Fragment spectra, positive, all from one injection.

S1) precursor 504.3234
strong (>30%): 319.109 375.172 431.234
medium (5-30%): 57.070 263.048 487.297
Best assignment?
[M+NH4]+ of C29H43O4P; best candidate, uncertain: CC(C)(C)c1cc2c(c(C(C)(C)C)c1)OP(=O)(O)Oc1c(cc(C(C)(C)C)cc1C(C)(C)C)C2. (p = 0.63). Eluted at 7.3 min.
Ranked candidates for C29H43O4P [M+NH4]+: CC(C)(C)c1cc2c(c(C(C)(C)C)c1)OP(=O)(O)Oc1c(cc(C(C)(C)C)cc1C(C)(C)C)C2, p=63% | other, p=37%
Peaks: 487.297: C29H44O4P+ (loss of NH3) | 431.234: C25H36O4P+ (loss of C4H11N) | 375.172: C21H28O4P+ (loss of C8H19N) | 319.109: C17H20O4P+ (loss of C12H27N) | 57.070: C4H9+

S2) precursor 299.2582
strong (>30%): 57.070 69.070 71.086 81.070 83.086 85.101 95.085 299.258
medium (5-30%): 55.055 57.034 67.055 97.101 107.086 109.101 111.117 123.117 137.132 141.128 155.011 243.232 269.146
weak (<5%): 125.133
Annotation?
Probably MG 15:0, C18H36O4, as [M+H-H2O]+. (p = 0.81). Eluted at 7.2 min.
Peaks: 299.258: precursor | 243.232: C15H31O2+ (loss of C3H4O) | 141.128: C9H17O+ (loss of C9H18O2) | 137.132: C10H17+ (loss of C8H18O3) | 125.133: C9H17+ (loss of C9H18O3) | 123.117: C9H15+ (loss of C9H20O3) | 111.117: C8H15+ (loss of C10H20O3) | 109.101: C8H13+ (loss of C10H22O3) | 107.086: C8H11+ (loss of C10H24O3) | 97.101: C7H13+ | 95.085: C7H11+ | 85.101: C6H13+ | 83.086: C6H11+ | 81.070: C6H9+ | 71.086: C5H11+ | 69.070: C5H9+ | 67.055: C5H7+ | 57.070: C4H9+ | 57.034: C3H5O+ | 55.055: C4H7+

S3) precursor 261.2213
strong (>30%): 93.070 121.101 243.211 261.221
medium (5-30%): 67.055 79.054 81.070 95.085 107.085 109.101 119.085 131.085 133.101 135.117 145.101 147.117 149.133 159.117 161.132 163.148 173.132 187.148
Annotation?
Tentatively the lipid FA 18:3 (C18H30O2, [M+H-H2O]+). (p = 0.54). Eluted at 7.3 min.
Peaks: 261.221: precursor | 243.211: C18H27+ (loss of H2O) | 187.148: C14H19+ (loss of C4H10O) | 173.132: C13H17+ (loss of C5H12O) | 163.148: C12H19+ (loss of C6H10O) | 161.132: C12H17+ (loss of C6H12O) | 159.117: C12H15+ (loss of C6H14O) | 149.133: C11H17+ (loss of C7H12O) | 147.117: C11H15+ (loss of C7H14O) | 145.101: C11H13+ (loss of C7H16O) | 135.117: C10H15+ (loss of C8H14O) | 133.101: C10H13+ (loss of C8H16O) | 131.085: C10H11+ (loss of C8H18O) | 119.085: C9H11+ (loss of C9H18O) | 109.101: C8H13+ (loss of C10H16O) | 107.085: C8H11+ (loss of C10H18O) | 95.085: C7H11+ (loss of C11H18O) | 93.070: C7H9+ (loss of C11H20O) | 81.070: C6H9+ (loss of C12H20O) | 79.054: C6H7+ (loss of C12H22O) | 67.055: C5H7+ (loss of C13H22O)

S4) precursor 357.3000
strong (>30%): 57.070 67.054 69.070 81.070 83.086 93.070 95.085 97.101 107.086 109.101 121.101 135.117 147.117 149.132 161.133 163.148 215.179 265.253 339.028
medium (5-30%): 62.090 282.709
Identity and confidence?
C21H41O4+; most likely C21H40O4 as [M+H]+. No structure assigned. (p = 0.95). Eluted at 7.3 min.
Peaks: 265.253: C18H33O+ (loss of C3H8O3) | 163.148: C12H19+ (loss of C9H22O4) | 161.133: C12H17+ (loss of C9H24O4) | 149.132: C11H17+ | 147.117: C11H15+ | 135.117: C10H15+ | 109.101: C8H13+ | 107.086: C8H11+ | 97.101: C7H13+ | 95.085: C7H11+ | 93.070: C7H9+ | 83.086: C6H11+ | 81.070: C6H9+ | 69.070: C5H9+ | 67.054: C5H7+ | 57.070: C4H9+

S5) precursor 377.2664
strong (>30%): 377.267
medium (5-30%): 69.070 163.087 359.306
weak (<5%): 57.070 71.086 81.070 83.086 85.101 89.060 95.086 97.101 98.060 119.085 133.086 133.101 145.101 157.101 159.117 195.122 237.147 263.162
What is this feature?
Low-mass fragments fit 159.117 C12H15+, 157.101 C12H13+, 133.101 C10H13+, 133.086 C6H13O3+, 98.060 C5H8NO+, 95.086 C7H11+, 89.060 C4H9O2+, 85.101 C6H13+, 83.086 C6H11+, 81.070 C6H9+, 71.086 C5H11+, 69.070 C5H9+, 57.070 C4H9+. No formula scored well. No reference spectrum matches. Eluted at 7.3 min.

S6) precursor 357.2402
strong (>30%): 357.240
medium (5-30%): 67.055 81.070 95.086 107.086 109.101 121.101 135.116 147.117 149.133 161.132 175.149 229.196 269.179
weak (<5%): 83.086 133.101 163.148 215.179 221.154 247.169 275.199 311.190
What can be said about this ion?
Low-mass fragments fit 163.148 C12H19+, 161.132 C12H17+, 149.133 C11H17+, 147.117 C11H15+, 135.116 C10H15+, 133.101 C10H13+, 109.101 C8H13+, 107.086 C8H11+, 95.086 C7H11+, 83.086 C6H11+, 81.070 C6H9+, 67.055 C5H7+. Ranked ion formulas (unconfirmed): C21H34NaO3+, score 0.10. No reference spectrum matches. Eluted at 7.2 min.

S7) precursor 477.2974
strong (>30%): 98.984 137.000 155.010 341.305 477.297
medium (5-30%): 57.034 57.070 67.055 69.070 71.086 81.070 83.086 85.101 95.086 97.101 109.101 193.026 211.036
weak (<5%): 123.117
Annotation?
Ion formula probably C24H46O7P+. This ion alone may not settle the call. (p = 0.76). Eluted at 7.1 min.
Peaks: 477.297: precursor | 341.305: C21H41O3+ (loss of C3H5O4P) | 211.036: C6H12O6P+ | 193.026: C6H10O5P+ | 155.010: C3H8O5P+ | 137.000: C3H6O4P+ | 123.117: C9H15+ | 109.101: C8H13+ | 98.984: H4O4P+ | 97.101: C7H13+ | 95.086: C7H11+ | 85.101: C6H13+ | 83.086: C6H11+ | 81.070: C6H9+ | 71.086: C5H11+ | 69.070: C5H9+ | 67.055: C5H7+ | 57.070: C4H9+ | 57.034: C3H5O+

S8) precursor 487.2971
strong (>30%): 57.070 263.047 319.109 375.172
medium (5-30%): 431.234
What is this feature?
[M+H]+ of C29H43O4P; best candidate, uncertain: CC(C)(C)c1cc2c(c(C(C)(C)C)c1)OP(=O)(O)Oc1c(cc(C(C)(C)C)cc1C(C)(C)C)C2. Class: Organic phosphoric acids and derivatives. (p = 0.54). Eluted at 7.3 min.
Ranked candidates for C29H43O4P [M+H]+: CC(C)(C)c1cc2c(c(C(C)(C)C)c1)OP(=O)(O)Oc1c(cc(C(C)(C)C)cc1C(C)(C)C)C2, p=54% | CC(C)(C)c1ccc2c(C(C)(C)C)c1Cc1c(C(C)(C)C)ccc(c1C(C)(C)C)OP(=O)(O)O2, p=4% | COP1(=O)Oc2c(cc(C(C)(C)C)cc2C(C)(C)C)-c2cc(C(C)(C)C)cc(C(C)(C)C)c2O1, p=4% | CC(C)(C)c1cc2c(c(C(C)(C)C)c1)Cc1c(cc(C(C)(C)C)cc1C(C)(C)C)OP(=O)(O)O2, p=4% | other, p=34%
Peaks: 431.234: C25H36O4P+ (loss of C4H8) | 375.172: C21H28O4P+ (loss of C8H16) | 319.109: C17H20O4P+ (loss of C12H24) | 263.047: C13H12O4P+ | 57.070: C4H9+

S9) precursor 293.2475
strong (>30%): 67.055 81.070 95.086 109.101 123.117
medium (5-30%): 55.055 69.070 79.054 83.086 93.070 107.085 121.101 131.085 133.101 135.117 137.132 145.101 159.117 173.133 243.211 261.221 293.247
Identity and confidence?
Tentatively the lipid FA 18:3 methyl ester (C19H32O2, [M+H]+). (p = 0.59). Eluted at 7.1 min.
Peaks: 293.247: precursor | 261.221: C18H29O+ (loss of CH4O) | 243.211: C18H27+ (loss of CH6O2) | 159.117: C12H15+ (loss of C7H18O2) | 145.101: C11H13+ (loss of C8H20O2) | 137.132: C10H17+ (loss of C9H16O2) | 135.117: C10H15+ (loss of C9H18O2) | 133.101: C10H13+ (loss of C9H20O2) | 131.085: C10H11+ (loss of C9H22O2) | 123.117: C9H15+ (loss of C10H18O2) | 109.101: C8H13+ (loss of C11H20O2) | 107.085: C8H11+ (loss of C11H22O2) | 95.086: C7H11+ (loss of C12H22O2) | 93.070: C7H9+ | 83.086: C6H11+ | 81.070: C6H9+ | 79.054: C6H7+ | 69.070: C5H9+ | 67.055: C5H7+ | 55.055: C4H7+

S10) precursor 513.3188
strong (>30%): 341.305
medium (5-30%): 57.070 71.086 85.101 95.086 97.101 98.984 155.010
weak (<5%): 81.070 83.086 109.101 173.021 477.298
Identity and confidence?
Probably LPG 18:0, C24H49O9P, as [M+H]+. (p = 0.71). Eluted at 7.1 min.
Peaks: 477.298: C24H46O7P+ (loss of 2 H2O) | 341.305: C21H41O3+ (loss of C3H9O6P) | 155.010: C3H8O5P+ | 109.101: C8H13+ | 98.984: H4O4P+ | 97.101: C7H13+ | 95.086: C7H11+ | 85.101: C6H13+ | 81.070: C6H9+ | 71.086: C5H11+ | 57.070: C4H9+

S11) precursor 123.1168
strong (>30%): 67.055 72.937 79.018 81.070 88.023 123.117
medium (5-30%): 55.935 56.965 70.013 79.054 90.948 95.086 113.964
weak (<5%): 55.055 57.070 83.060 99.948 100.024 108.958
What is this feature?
Ion formula C9H15+; adduct and structure open. Possibly formed in the source. Eluted at 7.1 min.

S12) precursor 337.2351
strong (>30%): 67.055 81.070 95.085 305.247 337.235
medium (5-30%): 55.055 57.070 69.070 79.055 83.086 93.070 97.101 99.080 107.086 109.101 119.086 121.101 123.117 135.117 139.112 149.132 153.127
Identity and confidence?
Ion formula probably C18H34NaO4+. This ion alone may not settle the call. (p = 0.82). Eluted at 7.3 min.
Peaks: 337.235: precursor | 153.127: C10H17O+ (loss of C8H17NaO3) | 149.132: C11H17+ (loss of C7H17NaO4) | 139.112: C9H15O+ (loss of C9H19NaO3) | 135.117: C10H15+ | 123.117: C9H15+ | 119.086: C9H11+ | 109.101: C8H13+ | 107.086: C8H11+ | 99.080: C6H11O+ | 97.101: C7H13+ | 95.085: C7H11+ | 93.070: C7H9+ | 83.086: C6H11+ | 81.070: C6H9+ | 79.055: C6H7+ | 69.070: C5H9+ | 67.055: C5H7+ | 57.070: C4H9+ | 55.055: C4H7+

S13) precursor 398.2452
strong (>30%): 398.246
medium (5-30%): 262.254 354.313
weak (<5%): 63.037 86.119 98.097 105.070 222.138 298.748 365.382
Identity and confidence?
Ion formula probably C21H37NO4P+. A better scan would help confirm this. Eluted at 7.4 min.

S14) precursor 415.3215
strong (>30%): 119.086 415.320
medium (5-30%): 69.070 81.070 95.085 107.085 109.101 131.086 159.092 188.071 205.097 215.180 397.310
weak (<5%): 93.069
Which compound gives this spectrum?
Ion formula probably C27H43O3+. (p = 0.80). Eluted at 7.3 min.
Ranked candidates: 3beta-HYDROXYISOALLOSPIROST-9(11)-ENE, CC1CCC2(OC1)OC1CC3C4CCC5CC(O)CCC5(C)C4=CCC3(C)C1C2C as [M+H]+, p=13% | CCC1C(O)C2C(CC(O)C3(C)C(C(C)CC(C)C(=O)O)CCC23)C2(C)CCC(O)CC12 as [M+H-2H2O]+, p=10% | other, p=77%
Peaks: 415.320: precursor | 397.310: C27H41O2+ (loss of H2O) | 215.180: C16H23+ | 131.086: C10H11+ | 119.086: C9H11+ | 109.101: C8H13+ | 107.085: C8H11+ | 95.085: C7H11+ | 93.069: C7H9+ | 81.070: C6H9+ | 69.070: C5H9+

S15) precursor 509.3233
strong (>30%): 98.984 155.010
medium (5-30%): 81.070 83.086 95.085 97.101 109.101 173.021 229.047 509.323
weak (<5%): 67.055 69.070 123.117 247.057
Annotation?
Tentatively the lipid LPG O-19:2 (C25H49O8P, [M+H]+). (p = 0.57). Eluted at 7.2 min.
Peaks: 509.323: precursor | 229.047: C6H14O7P+ | 173.021: C3H10O6P+ | 155.010: C3H8O5P+ | 109.101: C8H13+ | 98.984: H4O4P+ | 97.101: C7H13+ | 95.085: C7H11+ | 83.086: C6H11+ | 81.070: C6H9+ | 69.070: C5H9+

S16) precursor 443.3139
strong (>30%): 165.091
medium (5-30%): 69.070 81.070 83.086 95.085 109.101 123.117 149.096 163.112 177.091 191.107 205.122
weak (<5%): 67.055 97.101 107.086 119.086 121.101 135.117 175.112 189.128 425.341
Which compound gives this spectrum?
Ion formula probably C28H43O4+. A better scan would help confirm this. (p = 0.65). Eluted at 7.1 min.
Peaks: 205.122: C13H17O2+ | 191.107: C12H15O2+ | 177.091: C11H13O2+ | 175.112: C12H15O+ | 165.091: C10H13O2+ | 163.112: C11H15O+ | 149.096: C10H13O+ | 123.117: C9H15+ | 109.101: C8H13+ | 97.101: C7H13+ | 95.085: C7H11+ | 83.086: C6H11+ | 81.070: C6H9+ | 69.070: C5H9+ | 67.055: C5H7+

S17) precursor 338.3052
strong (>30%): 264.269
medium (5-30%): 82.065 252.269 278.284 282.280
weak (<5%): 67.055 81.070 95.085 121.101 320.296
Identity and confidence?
Tentatively the lipid Cer 21:1;O2 (C21H41NO3, [M+H-H2O]+). (p = 0.51). Eluted at 7.2 min.
Peaks: 278.284: C19H36N+ (loss of C2H4O2) | 264.269: C18H34N+ (loss of C3H6O2) | 252.269: C17H34N+ (loss of C4H6O2) | 95.085: C7H11+ | 82.065: C5H8N+ | 67.055: C5H7+

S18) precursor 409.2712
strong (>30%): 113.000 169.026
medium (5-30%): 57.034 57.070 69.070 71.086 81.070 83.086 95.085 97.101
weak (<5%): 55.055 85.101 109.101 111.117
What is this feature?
C20H42O6P+; most likely C20H41O6P as [M+H]+. No structure assigned. (p = 0.90). Eluted at 7.3 min.
Ranked candidates for C20H41O6P [M+H]+: CCCCCCCCCCCCCCCC1OCC(COP(=O)(O)OC)O1 (in silico), p=19% | other, p=81%
Peaks: 169.026: C4H10O5P+ | 113.000: CH6O4P+ | 111.117: C8H15+ | 109.101: C8H13+ | 97.101: C7H13+ | 95.085: C7H11+ | 85.101: C6H13+ | 83.086: C6H11+ | 81.070: C6H9+ | 71.086: C5H11+ | 69.070: C5H9+ | 57.070: C4H9+ | 57.034: C3H5O+ | 55.055: C4H7+

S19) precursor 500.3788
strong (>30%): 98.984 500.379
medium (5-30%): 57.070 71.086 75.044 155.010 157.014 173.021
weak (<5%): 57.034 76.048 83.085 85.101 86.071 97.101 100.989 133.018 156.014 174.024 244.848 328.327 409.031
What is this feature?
Low-mass fragments fit 97.101 C7H13+, 85.101 C6H13+, 75.044 C3H7O2+, 71.086 C5H11+, 57.070 C4H9+, 57.034 C3H5O+. No formula scored well. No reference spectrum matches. Eluted at 7.4 min.

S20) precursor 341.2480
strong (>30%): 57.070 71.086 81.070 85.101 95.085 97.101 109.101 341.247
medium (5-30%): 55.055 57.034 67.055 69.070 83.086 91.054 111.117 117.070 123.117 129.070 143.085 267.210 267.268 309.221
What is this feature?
Ion formula probably C23H33O2+. (p = 0.57). Eluted at 7.1 min.
Peaks: 341.247: precursor | 309.221: C22H29O+ (loss of CH4O) | 267.210: C20H27+ (loss of C3H6O2) | 143.085: C11H11+ (loss of C12H22O2) | 129.070: C10H9+ | 123.117: C9H15+ | 117.070: C9H9+ | 111.117: C8H15+ | 109.101: C8H13+ | 97.101: C7H13+ | 95.085: C7H11+ | 91.054: C7H7+ | 85.101: C6H13+ | 83.086: C6H11+ | 81.070: C6H9+ | 71.086: C5H11+ | 69.070: C5H9+ | 67.055: C5H7+ | 57.070: C4H9+ | 57.034: C3H5O+ | 55.055: C4H7+

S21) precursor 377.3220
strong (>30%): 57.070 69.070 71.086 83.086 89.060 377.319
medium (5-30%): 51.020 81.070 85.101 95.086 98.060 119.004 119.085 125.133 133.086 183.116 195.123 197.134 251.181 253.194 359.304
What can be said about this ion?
Ion formula probably C28H41+. (p = 0.74). Eluted at 7.2 min.
Peaks: 377.319: precursor | 253.194: C19H25+ (loss of C9H16) | 183.116: C14H15+ (loss of C14H26) | 125.133: C9H17+ | 119.085: C9H11+ | 95.086: C7H11+ | 85.101: C6H13+ | 83.086: C6H11+ | 81.070: C6H9+ | 71.086: C5H11+ | 69.070: C5H9+ | 57.070: C4H9+

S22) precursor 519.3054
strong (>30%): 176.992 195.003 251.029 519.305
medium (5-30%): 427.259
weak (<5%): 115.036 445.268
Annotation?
Tentatively the lipid LPG O-18:1 (C24H49O8P, [M+Na]+). (p = 0.53). Eluted at 7.4 min.
Peaks: 519.305: precursor | 445.268: C21H43NaO6P+ (loss of C3H6O2) | 427.259: C21H41NaO5P+ (loss of C3H8O3) | 251.029: C6H13NaO7P+ | 195.003: C3H9NaO6P+ | 176.992: C3H7NaO5P+

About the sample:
Source given for the study: environmental samples
Acquired on: Q Exactive
Study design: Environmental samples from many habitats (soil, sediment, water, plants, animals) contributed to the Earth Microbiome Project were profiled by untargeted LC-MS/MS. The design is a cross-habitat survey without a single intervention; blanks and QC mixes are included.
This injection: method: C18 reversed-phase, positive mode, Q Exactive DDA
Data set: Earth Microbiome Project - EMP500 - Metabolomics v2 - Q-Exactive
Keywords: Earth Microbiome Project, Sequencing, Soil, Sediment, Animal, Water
